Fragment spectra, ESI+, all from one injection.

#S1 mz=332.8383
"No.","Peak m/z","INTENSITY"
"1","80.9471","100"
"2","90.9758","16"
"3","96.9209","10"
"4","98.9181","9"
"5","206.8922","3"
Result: Likely inorganic or metal-containing ion. Elutes at 1.0 min.

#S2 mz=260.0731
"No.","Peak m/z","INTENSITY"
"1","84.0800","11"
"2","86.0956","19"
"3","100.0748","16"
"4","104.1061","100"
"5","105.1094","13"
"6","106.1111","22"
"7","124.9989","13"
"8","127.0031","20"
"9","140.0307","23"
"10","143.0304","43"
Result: Fragments with one fitting formula: 104.1061 C5H14NO+, 100.0748 C5H10NO+. Commonly read as 104.1061 (choline), though other structures fit. Formula candidates: C8H15NNaO7+, score 0.19. Elutes at 1.0 min.

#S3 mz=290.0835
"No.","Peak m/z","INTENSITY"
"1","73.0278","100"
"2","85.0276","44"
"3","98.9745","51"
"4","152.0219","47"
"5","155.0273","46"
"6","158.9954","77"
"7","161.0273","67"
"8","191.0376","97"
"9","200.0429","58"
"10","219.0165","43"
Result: Fragments with one fitting formula: 85.0276 C4H5O2+, 73.0278 C3H5O2+. Elutes at 1.1 min.

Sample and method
Organism or sample type: Homo sapiens
Mass spectrometer: Orbitrap Fusion Lumos
Method: C18 HSS T3, positive mode
Extract: cold ethanol protein precipitation
Material: plasma (NIST RM 8231 suite)
Group: suite 1 material A
Data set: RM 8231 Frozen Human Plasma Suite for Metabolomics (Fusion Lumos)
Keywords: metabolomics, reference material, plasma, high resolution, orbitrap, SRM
